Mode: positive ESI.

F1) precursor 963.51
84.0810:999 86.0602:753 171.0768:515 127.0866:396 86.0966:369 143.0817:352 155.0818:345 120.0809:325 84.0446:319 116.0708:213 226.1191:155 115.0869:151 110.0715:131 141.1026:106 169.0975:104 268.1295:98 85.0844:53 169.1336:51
Fragments with one fitting formula: 171.0768 C7H11N2O3+, 169.1336 C9H17N2O+, 169.0975 C8H13N2O2+, 155.0818 C7H11N2O2+, 143.0817 C6H11N2O2+, 141.1026 C7H13N2O+, 127.0866 C6H11N2O+, 120.0809 C8H10N+, 116.0708 C5H10NO2+, 115.0869 C5H11N2O+, 110.0715 C5H8N3+, 86.0966 C5H12N+, 86.0602 C4H8NO+, 84.0810 C5H10N+, 84.0446 C4H6NO+. Often a marker: 120.0809 (phenylalanine immonium), 86.0966 (leucine or isoleucine immonium), 84.0810 (lysine or pipecolate immonium); isomers are possible. Observed at 7.8 min.

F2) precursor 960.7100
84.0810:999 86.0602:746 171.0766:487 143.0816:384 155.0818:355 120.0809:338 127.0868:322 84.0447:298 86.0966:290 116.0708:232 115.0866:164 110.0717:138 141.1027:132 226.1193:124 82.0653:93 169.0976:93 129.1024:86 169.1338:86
Fragments with one fitting formula: 171.0766 C7H11N2O3+, 169.1338 C9H17N2O+, 169.0976 C8H13N2O2+, 155.0818 C7H11N2O2+, 143.0816 C6H11N2O2+, 141.1027 C7H13N2O+, 129.1024 C6H13N2O+, 127.0868 C6H11N2O+, 120.0809 C8H10N+, 116.0708 C5H10NO2+, 115.0866 C5H11N2O+, 110.0717 C5H8N3+, 86.0966 C5H12N+, 86.0602 C4H8NO+, 84.0810 C5H10N+, 84.0447 C4H6NO+, 82.0653 C5H8N+. Often a marker: 120.0809 (phenylalanine immonium), 86.0966 (leucine or isoleucine immonium), 84.0810 (lysine or pipecolate immonium); isomers are possible. Observed at 7.9 min.

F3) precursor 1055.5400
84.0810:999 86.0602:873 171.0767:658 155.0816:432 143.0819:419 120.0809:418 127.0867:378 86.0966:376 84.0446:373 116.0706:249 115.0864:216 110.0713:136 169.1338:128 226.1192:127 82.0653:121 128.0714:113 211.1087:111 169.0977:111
Fragments with one fitting formula: 171.0767 C7H11N2O3+, 169.1338 C9H17N2O+, 169.0977 C8H13N2O2+, 155.0816 C7H11N2O2+, 143.0819 C6H11N2O2+, 128.0714 C6H10NO2+, 127.0867 C6H11N2O+, 120.0809 C8H10N+, 116.0706 C5H10NO2+, 115.0864 C5H11N2O+, 110.0713 C5H8N3+, 86.0966 C5H12N+, 86.0602 C4H8NO+, 84.0810 C5H10N+, 84.0446 C4H6NO+, 82.0653 C5H8N+. Often a marker: 120.0809 (phenylalanine immonium), 86.0966 (leucine or isoleucine immonium), 84.0810 (lysine or pipecolate immonium); isomers are possible. Observed at 8.0 min.

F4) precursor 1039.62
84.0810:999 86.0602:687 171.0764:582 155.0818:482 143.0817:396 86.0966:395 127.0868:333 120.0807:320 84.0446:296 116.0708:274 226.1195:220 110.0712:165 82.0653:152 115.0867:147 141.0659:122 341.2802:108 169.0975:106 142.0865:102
Fragments with one fitting formula: 171.0764 C7H11N2O3+, 169.0975 C8H13N2O2+, 155.0818 C7H11N2O2+, 143.0817 C6H11N2O2+, 142.0865 C7H12NO2+, 141.0659 C6H9N2O2+, 127.0868 C6H11N2O+, 120.0807 C8H10N+, 116.0708 C5H10NO2+, 115.0867 C5H11N2O+, 110.0712 C5H8N3+, 86.0966 C5H12N+, 86.0602 C4H8NO+, 84.0810 C5H10N+, 84.0446 C4H6NO+, 82.0653 C5H8N+. Often a marker: 120.0807 (phenylalanine immonium), 110.0712 (histidine immonium), 86.0966 (leucine or isoleucine immonium); isomers are possible. Observed at 8.1 min.

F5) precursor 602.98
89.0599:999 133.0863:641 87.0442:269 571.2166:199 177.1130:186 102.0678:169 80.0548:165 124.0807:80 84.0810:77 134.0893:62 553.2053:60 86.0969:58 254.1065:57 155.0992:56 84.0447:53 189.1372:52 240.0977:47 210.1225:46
Fragments with one fitting formula: 133.0863 C6H13O3+, 89.0599 C4H9O2+, 87.0442 C4H7O2+, 86.0969 C5H12N+, 84.0810 C5H10N+, 84.0447 C4H6NO+. Often a marker: 133.0863 (polyethylene glycol unit), 89.0599 (polyethylene glycol unit); isomers are possible. Observed at 7.2 min.

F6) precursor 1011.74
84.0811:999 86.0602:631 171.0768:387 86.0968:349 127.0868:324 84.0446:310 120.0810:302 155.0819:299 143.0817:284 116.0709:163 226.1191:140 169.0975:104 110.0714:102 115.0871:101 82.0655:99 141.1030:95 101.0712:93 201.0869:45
Fragments with one fitting formula: 171.0768 C7H11N2O3+, 169.0975 C8H13N2O2+, 155.0819 C7H11N2O2+, 143.0817 C6H11N2O2+, 141.1030 C7H13N2O+, 127.0868 C6H11N2O+, 120.0810 C8H10N+, 116.0709 C5H10NO2+, 115.0871 C5H11N2O+, 110.0714 C5H8N3+, 101.0712 C4H9N2O+, 86.0968 C5H12N+, 86.0602 C4H8NO+, 84.0811 C5H10N+, 84.0446 C4H6NO+, 82.0655 C5H8N+. Often a marker: 120.0810 (phenylalanine immonium), 86.0968 (leucine or isoleucine immonium), 84.0811 (lysine or pipecolate immonium); isomers are possible. Observed at 7.8 min.

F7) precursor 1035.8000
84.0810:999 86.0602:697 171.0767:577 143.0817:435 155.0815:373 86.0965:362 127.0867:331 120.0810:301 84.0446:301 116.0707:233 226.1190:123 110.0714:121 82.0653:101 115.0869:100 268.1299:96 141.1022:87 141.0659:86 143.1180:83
Fragments with one fitting formula: 171.0767 C7H11N2O3+, 155.0815 C7H11N2O2+, 143.1180 C7H15N2O+, 143.0817 C6H11N2O2+, 141.1022 C7H13N2O+, 141.0659 C6H9N2O2+, 127.0867 C6H11N2O+, 120.0810 C8H10N+, 116.0707 C5H10NO2+, 115.0869 C5H11N2O+, 110.0714 C5H8N3+, 86.0965 C5H12N+, 86.0602 C4H8NO+, 84.0810 C5H10N+, 84.0446 C4H6NO+, 82.0653 C5H8N+. Often a marker: 120.0810 (phenylalanine immonium), 86.0965 (leucine or isoleucine immonium), 84.0810 (lysine or pipecolate immonium); isomers are possible. Observed at 7.9 min.

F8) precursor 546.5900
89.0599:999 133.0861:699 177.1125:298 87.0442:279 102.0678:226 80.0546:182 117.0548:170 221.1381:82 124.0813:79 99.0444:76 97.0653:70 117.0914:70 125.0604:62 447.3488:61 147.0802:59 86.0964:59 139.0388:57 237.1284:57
Fragments with one fitting formula: 133.0861 C6H13O3+, 125.0604 C7H9O2+, 117.0914 C6H13O2+, 117.0548 C5H9O3+, 99.0444 C5H7O2+, 97.0653 C6H9O+, 89.0599 C4H9O2+, 87.0442 C4H7O2+, 86.0964 C5H12N+. Often a marker: 133.0861 (polyethylene glycol unit), 89.0599 (polyethylene glycol unit); isomers are possible. Observed at 6.8 min.

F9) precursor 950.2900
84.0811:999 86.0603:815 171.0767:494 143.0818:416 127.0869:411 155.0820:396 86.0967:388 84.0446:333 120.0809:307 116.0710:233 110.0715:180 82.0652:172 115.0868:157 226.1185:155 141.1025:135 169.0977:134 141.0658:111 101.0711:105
Fragments with one fitting formula: 171.0767 C7H11N2O3+, 169.0977 C8H13N2O2+, 155.0820 C7H11N2O2+, 143.0818 C6H11N2O2+, 141.1025 C7H13N2O+, 141.0658 C6H9N2O2+, 127.0869 C6H11N2O+, 120.0809 C8H10N+, 116.0710 C5H10NO2+, 115.0868 C5H11N2O+, 110.0715 C5H8N3+, 101.0711 C4H9N2O+, 86.0967 C5H12N+, 86.0603 C4H8NO+, 84.0811 C5H10N+, 84.0446 C4H6NO+, 82.0652 C5H8N+. Often a marker: 120.0809 (phenylalanine immonium), 110.0715 (histidine immonium), 86.0967 (leucine or isoleucine immonium); isomers are possible. Observed at 8.2 min.

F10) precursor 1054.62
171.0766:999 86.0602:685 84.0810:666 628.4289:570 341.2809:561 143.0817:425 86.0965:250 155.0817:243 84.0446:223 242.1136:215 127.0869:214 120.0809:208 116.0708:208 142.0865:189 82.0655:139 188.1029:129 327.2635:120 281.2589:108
Fragments with one fitting formula: 171.0766 C7H11N2O3+, 155.0817 C7H11N2O2+, 143.0817 C6H11N2O2+, 142.0865 C7H12NO2+, 127.0869 C6H11N2O+, 120.0809 C8H10N+, 116.0708 C5H10NO2+, 86.0965 C5H12N+, 86.0602 C4H8NO+, 84.0810 C5H10N+, 84.0446 C4H6NO+, 82.0655 C5H8N+. Often a marker: 120.0809 (phenylalanine immonium), 86.0965 (leucine or isoleucine immonium), 84.0810 (lysine or pipecolate immonium); isomers are possible. Observed at 8.0 min.

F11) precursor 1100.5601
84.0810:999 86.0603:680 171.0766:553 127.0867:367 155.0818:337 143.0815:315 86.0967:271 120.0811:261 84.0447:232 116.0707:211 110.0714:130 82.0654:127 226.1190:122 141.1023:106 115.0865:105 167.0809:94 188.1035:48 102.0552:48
Fragments with one fitting formula: 171.0766 C7H11N2O3+, 155.0818 C7H11N2O2+, 143.0815 C6H11N2O2+, 141.1023 C7H13N2O+, 127.0867 C6H11N2O+, 120.0811 C8H10N+, 116.0707 C5H10NO2+, 115.0865 C5H11N2O+, 110.0714 C5H8N3+, 86.0967 C5H12N+, 86.0603 C4H8NO+, 84.0810 C5H10N+, 84.0447 C4H6NO+, 82.0654 C5H8N+. Often a marker: 120.0811 (phenylalanine immonium), 86.0967 (leucine or isoleucine immonium), 84.0810 (lysine or pipecolate immonium); isomers are possible. Observed at 8.2 min.

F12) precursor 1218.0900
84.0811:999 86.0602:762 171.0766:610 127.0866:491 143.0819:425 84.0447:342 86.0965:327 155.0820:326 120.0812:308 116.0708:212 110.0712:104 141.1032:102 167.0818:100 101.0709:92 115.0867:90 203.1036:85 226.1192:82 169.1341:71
Fragments with one fitting formula: 171.0766 C7H11N2O3+, 169.1341 C9H17N2O+, 167.0818 C8H11N2O2+, 155.0820 C7H11N2O2+, 143.0819 C6H11N2O2+, 127.0866 C6H11N2O+, 120.0812 C8H10N+, 116.0708 C5H10NO2+, 115.0867 C5H11N2O+, 110.0712 C5H8N3+, 101.0709 C4H9N2O+, 86.0965 C5H12N+, 86.0602 C4H8NO+, 84.0811 C5H10N+, 84.0447 C4H6NO+. Often a marker: 120.0812 (phenylalanine immonium), 86.0965 (leucine or isoleucine immonium), 84.0811 (lysine or pipecolate immonium); isomers are possible. Observed at 7.7 min.

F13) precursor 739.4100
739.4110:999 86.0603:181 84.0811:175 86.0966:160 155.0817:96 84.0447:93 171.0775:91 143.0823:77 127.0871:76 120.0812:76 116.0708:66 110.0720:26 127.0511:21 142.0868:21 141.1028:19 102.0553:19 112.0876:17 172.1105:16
Fragments with one fitting formula: 155.0817 C7H11N2O2+, 143.0823 C6H11N2O2+, 142.0868 C7H12NO2+, 141.1028 C7H13N2O+, 127.0871 C6H11N2O+, 120.0812 C8H10N+, 116.0708 C5H10NO2+, 102.0553 C4H8NO2+, 86.0966 C5H12N+, 86.0603 C4H8NO+, 84.0811 C5H10N+, 84.0447 C4H6NO+. Often a marker: 120.0812 (phenylalanine immonium), 86.0966 (leucine or isoleucine immonium), 84.0811 (lysine or pipecolate immonium); isomers are possible. Observed at 7.0 min.

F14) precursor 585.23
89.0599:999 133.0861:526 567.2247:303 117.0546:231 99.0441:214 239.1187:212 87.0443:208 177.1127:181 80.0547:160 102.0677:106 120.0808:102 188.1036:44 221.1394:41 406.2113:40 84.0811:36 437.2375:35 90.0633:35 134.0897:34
Fragments with one fitting formula: 133.0861 C6H13O3+, 120.0808 C8H10N+, 117.0546 C5H9O3+, 99.0441 C5H7O2+, 89.0599 C4H9O2+, 87.0443 C4H7O2+. Often a marker: 133.0861 (polyethylene glycol unit), 89.0599 (polyethylene glycol unit); isomers are possible. Observed at 6.9 min.

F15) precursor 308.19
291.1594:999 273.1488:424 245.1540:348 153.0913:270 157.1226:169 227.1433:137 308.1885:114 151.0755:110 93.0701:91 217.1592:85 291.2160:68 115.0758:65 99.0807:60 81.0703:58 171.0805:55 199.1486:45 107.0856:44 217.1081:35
Fragments with one fitting formula: 157.1226 C9H17O2+, 115.0758 C6H11O2+, 99.0807 C6H11O+, 93.0701 C7H9+, 81.0703 C6H9+. Observed at 7.4 min.

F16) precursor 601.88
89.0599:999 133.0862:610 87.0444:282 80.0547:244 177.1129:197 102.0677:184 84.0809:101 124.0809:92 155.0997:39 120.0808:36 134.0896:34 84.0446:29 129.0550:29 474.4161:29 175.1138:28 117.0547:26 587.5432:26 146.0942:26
Fragments with one fitting formula: 133.0862 C6H13O3+, 89.0599 C4H9O2+, 87.0444 C4H7O2+, 84.0809 C5H10N+. Often a marker: 133.0862 (polyethylene glycol unit), 89.0599 (polyethylene glycol unit); isomers are possible. Observed at 7.4 min.

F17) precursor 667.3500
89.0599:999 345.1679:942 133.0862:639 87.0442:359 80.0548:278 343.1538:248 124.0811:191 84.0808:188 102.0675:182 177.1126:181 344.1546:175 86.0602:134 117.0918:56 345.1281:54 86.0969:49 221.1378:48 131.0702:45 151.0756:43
Fragments with one fitting formula: 133.0862 C6H13O3+, 117.0918 C6H13O2+, 89.0599 C4H9O2+, 87.0442 C4H7O2+, 86.0602 C4H8NO+, 84.0808 C5H10N+. Often a marker: 133.0862 (polyethylene glycol unit), 89.0599 (polyethylene glycol unit), 84.0808 (lysine or pipecolate immonium); isomers are possible. Observed at 8.0 min.

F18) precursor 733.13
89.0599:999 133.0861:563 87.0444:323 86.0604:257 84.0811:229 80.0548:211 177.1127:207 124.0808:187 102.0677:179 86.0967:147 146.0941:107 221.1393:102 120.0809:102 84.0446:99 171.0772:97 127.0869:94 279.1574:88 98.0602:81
Fragments with one fitting formula: 171.0772 C7H11N2O3+, 133.0861 C6H13O3+, 127.0869 C6H11N2O+, 120.0809 C8H10N+, 98.0602 C5H8NO+, 89.0599 C4H9O2+, 87.0444 C4H7O2+, 86.0967 C5H12N+, 86.0604 C4H8NO+, 84.0811 C5H10N+, 84.0446 C4H6NO+. Often a marker: 133.0861 (polyethylene glycol unit), 89.0599 (polyethylene glycol unit), 84.0811 (lysine or pipecolate immonium); isomers are possible. Observed at 7.6 min.

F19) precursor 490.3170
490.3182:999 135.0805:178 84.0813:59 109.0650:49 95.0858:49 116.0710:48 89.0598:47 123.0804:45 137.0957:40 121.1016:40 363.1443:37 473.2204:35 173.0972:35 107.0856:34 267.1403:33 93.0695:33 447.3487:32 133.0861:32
Fragments with one fitting formula: 135.0805 C9H11O+, 133.0861 C6H13O3+, 123.0804 C8H11O+, 121.1016 C9H13+, 116.0710 C5H10NO2+, 109.0650 C7H9O+, 107.0856 C8H11+, 95.0858 C7H11+, 93.0695 C7H9+, 89.0598 C4H9O2+, 84.0813 C5H10N+. Often a marker: 133.0861 (polyethylene glycol unit), 89.0598 (polyethylene glycol unit), 84.0813 (lysine or pipecolate immonium); isomers are possible. Observed at 7.5 min.

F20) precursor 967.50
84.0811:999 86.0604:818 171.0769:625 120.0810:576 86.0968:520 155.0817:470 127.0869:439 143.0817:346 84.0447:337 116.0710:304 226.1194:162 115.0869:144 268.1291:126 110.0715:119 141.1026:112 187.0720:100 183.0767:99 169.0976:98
Fragments with one fitting formula: 171.0769 C7H11N2O3+, 169.0976 C8H13N2O2+, 155.0817 C7H11N2O2+, 143.0817 C6H11N2O2+, 141.1026 C7H13N2O+, 127.0869 C6H11N2O+, 120.0810 C8H10N+, 116.0710 C5H10NO2+, 115.0869 C5H11N2O+, 110.0715 C5H8N3+, 86.0968 C5H12N+, 86.0604 C4H8NO+, 84.0811 C5H10N+, 84.0447 C4H6NO+. Often a marker: 120.0810 (phenylalanine immonium), 86.0968 (leucine or isoleucine immonium), 84.0811 (lysine or pipecolate immonium); isomers are possible. Observed at 7.0 min.

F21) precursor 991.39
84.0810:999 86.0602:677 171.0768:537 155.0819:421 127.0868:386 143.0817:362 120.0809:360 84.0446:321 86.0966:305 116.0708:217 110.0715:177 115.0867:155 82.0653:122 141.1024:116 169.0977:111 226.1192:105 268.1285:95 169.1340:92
Fragments with one fitting formula: 171.0768 C7H11N2O3+, 169.1340 C9H17N2O+, 169.0977 C8H13N2O2+, 155.0819 C7H11N2O2+, 143.0817 C6H11N2O2+, 141.1024 C7H13N2O+, 127.0868 C6H11N2O+, 120.0809 C8H10N+, 116.0708 C5H10NO2+, 115.0867 C5H11N2O+, 110.0715 C5H8N3+, 86.0966 C5H12N+, 86.0602 C4H8NO+, 84.0810 C5H10N+, 84.0446 C4H6NO+, 82.0653 C5H8N+. Often a marker: 120.0809 (phenylalanine immonium), 110.0715 (histidine immonium), 86.0966 (leucine or isoleucine immonium); isomers are possible. Observed at 8.2 min.

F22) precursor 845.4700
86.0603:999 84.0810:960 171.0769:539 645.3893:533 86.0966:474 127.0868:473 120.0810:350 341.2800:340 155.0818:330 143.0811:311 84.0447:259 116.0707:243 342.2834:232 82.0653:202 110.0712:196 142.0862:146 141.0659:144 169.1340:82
Fragments with one fitting formula: 171.0769 C7H11N2O3+, 169.1340 C9H17N2O+, 155.0818 C7H11N2O2+, 143.0811 C6H11N2O2+, 142.0862 C7H12NO2+, 141.0659 C6H9N2O2+, 127.0868 C6H11N2O+, 120.0810 C8H10N+, 116.0707 C5H10NO2+, 110.0712 C5H8N3+, 86.0966 C5H12N+, 86.0603 C4H8NO+, 84.0810 C5H10N+, 84.0447 C4H6NO+, 82.0653 C5H8N+. Often a marker: 120.0810 (phenylalanine immonium), 110.0712 (histidine immonium), 86.0966 (leucine or isoleucine immonium); isomers are possible. Observed at 8.0 min.

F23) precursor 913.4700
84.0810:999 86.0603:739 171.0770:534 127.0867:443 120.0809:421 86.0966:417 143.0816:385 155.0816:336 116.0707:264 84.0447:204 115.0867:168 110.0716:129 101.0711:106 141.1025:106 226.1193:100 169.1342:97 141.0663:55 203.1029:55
Fragments with one fitting formula: 171.0770 C7H11N2O3+, 169.1342 C9H17N2O+, 155.0816 C7H11N2O2+, 143.0816 C6H11N2O2+, 141.1025 C7H13N2O+, 141.0663 C6H9N2O2+, 127.0867 C6H11N2O+, 120.0809 C8H10N+, 116.0707 C5H10NO2+, 115.0867 C5H11N2O+, 110.0716 C5H8N3+, 101.0711 C4H9N2O+, 86.0966 C5H12N+, 86.0603 C4H8NO+, 84.0810 C5H10N+, 84.0447 C4H6NO+. Often a marker: 120.0809 (phenylalanine immonium), 86.0966 (leucine or isoleucine immonium), 84.0810 (lysine or pipecolate immonium); isomers are possible. Observed at 7.5 min.

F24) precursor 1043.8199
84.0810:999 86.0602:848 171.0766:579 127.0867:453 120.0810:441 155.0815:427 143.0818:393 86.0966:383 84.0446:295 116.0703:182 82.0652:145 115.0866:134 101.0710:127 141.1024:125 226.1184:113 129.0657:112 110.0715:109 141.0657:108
Fragments with one fitting formula: 171.0766 C7H11N2O3+, 155.0815 C7H11N2O2+, 143.0818 C6H11N2O2+, 141.1024 C7H13N2O+, 141.0657 C6H9N2O2+, 129.0657 C5H9N2O2+, 127.0867 C6H11N2O+, 120.0810 C8H10N+, 116.0703 C5H10NO2+, 115.0866 C5H11N2O+, 110.0715 C5H8N3+, 101.0710 C4H9N2O+, 86.0966 C5H12N+, 86.0602 C4H8NO+, 84.0810 C5H10N+, 84.0446 C4H6NO+, 82.0652 C5H8N+. Often a marker: 120.0810 (phenylalanine immonium), 86.0966 (leucine or isoleucine immonium), 84.0810 (lysine or pipecolate immonium); isomers are possible. Observed at 7.8 min.

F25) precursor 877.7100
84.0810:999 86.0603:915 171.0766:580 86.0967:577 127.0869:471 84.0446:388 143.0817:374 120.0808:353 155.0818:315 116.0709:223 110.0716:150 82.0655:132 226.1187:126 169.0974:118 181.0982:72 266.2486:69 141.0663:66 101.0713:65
Fragments with one fitting formula: 171.0766 C7H11N2O3+, 169.0974 C8H13N2O2+, 155.0818 C7H11N2O2+, 143.0817 C6H11N2O2+, 141.0663 C6H9N2O2+, 127.0869 C6H11N2O+, 120.0808 C8H10N+, 116.0709 C5H10NO2+, 110.0716 C5H8N3+, 101.0713 C4H9N2O+, 86.0967 C5H12N+, 86.0603 C4H8NO+, 84.0810 C5H10N+, 84.0446 C4H6NO+, 82.0655 C5H8N+. Often a marker: 120.0808 (phenylalanine immonium), 110.0716 (histidine immonium), 86.0967 (leucine or isoleucine immonium); isomers are possible. Observed at 8.2 min.

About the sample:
Source given for the study: environmental samples
Acquired on: Q Exactive
Material: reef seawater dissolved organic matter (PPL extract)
Setting: coral reef, Moorea
Extract: solid-phase extraction (PPL)
Study: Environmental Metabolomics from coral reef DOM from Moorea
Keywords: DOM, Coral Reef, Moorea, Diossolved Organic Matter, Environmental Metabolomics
